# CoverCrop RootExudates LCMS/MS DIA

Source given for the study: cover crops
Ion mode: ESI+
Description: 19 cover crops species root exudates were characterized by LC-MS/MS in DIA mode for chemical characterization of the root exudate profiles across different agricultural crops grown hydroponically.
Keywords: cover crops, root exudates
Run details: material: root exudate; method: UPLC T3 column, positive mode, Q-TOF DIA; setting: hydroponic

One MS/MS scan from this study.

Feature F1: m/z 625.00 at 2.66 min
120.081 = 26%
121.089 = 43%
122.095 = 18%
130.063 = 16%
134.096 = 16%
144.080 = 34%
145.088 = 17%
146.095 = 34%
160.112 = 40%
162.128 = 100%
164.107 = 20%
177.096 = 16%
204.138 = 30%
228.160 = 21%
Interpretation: Reads as inorganic or metal-containing ion. A better scan would help confirm this.
